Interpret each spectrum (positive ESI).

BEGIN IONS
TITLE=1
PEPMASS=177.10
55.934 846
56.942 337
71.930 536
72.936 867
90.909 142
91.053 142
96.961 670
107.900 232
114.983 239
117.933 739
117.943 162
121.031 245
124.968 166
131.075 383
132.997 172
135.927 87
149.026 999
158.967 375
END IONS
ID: Likely inorganic or metal-containing ion. (p = 0.80). It comes off at 229 s.

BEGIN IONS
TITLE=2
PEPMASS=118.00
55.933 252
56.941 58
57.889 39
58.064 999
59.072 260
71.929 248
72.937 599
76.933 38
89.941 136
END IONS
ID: Likely inorganic or metal-containing ion. (p = 0.80). It comes off at 229 s.

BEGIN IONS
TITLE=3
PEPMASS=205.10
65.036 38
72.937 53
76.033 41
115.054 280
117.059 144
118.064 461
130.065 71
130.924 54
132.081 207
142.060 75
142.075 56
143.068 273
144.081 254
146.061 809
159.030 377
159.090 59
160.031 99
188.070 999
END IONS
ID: No confident match or formula. It comes off at 230 s.

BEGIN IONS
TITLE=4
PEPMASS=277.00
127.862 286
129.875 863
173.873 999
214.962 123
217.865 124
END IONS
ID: Likely inorganic or metal-containing ion. A better scan would help confirm this. (p = 0.78). It comes off at 230 s.

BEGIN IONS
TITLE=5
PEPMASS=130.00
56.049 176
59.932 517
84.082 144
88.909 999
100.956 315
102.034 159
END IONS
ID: Likely inorganic or metal-containing ion. (p = 0.80). It comes off at 230 s.

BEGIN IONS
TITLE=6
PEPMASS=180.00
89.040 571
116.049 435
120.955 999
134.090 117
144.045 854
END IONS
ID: Likely inorganic or metal-containing ion. A better scan would help confirm this. (p = 0.78). It comes off at 230 s.

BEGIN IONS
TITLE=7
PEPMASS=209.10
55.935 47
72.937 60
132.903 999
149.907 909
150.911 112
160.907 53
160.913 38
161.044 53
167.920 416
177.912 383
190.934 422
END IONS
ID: Likely inorganic or metal-containing ion. (p = 0.80). It comes off at 230 s.

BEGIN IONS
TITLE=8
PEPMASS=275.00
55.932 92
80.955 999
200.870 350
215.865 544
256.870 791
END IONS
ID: Likely inorganic or metal-containing ion. A better scan would help confirm this. (p = 0.78). It comes off at 230 s.

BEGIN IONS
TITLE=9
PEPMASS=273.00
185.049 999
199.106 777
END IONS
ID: Likely inorganic or metal-containing ion. A better scan would help confirm this. (p = 0.78). It comes off at 230 s.

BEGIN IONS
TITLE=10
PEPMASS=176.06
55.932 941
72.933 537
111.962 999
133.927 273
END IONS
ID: Likely inorganic or metal-containing ion. A better scan would help confirm this. (p = 0.78). It comes off at 231 s.

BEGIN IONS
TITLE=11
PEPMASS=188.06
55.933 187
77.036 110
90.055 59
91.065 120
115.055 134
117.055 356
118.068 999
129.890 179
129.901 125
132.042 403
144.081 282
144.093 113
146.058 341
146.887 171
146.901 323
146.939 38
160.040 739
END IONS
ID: Likely inorganic or metal-containing ion. A better scan would help confirm this. (p = 0.78). It comes off at 231 s.

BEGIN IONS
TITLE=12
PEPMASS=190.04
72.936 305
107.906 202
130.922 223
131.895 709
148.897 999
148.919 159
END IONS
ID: Likely inorganic or metal-containing ion. (p = 0.80). It comes off at 231 s.

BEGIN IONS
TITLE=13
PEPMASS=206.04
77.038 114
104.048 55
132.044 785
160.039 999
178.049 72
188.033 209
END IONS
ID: No annotation. It comes off at 231 s.

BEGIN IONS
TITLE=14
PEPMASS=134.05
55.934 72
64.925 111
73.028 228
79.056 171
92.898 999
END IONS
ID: Likely inorganic or metal-containing ion. A better scan would help confirm this. (p = 0.78). It comes off at 231 s.

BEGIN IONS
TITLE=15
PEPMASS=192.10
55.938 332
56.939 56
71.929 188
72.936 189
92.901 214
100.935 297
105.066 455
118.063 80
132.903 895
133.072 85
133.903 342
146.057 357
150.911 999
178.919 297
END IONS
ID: Likely inorganic or metal-containing ion. A better scan would help confirm this. (p = 0.78). It comes off at 231 s.

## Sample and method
Instrument: ABI Sciex 5600 TripleTOF
Run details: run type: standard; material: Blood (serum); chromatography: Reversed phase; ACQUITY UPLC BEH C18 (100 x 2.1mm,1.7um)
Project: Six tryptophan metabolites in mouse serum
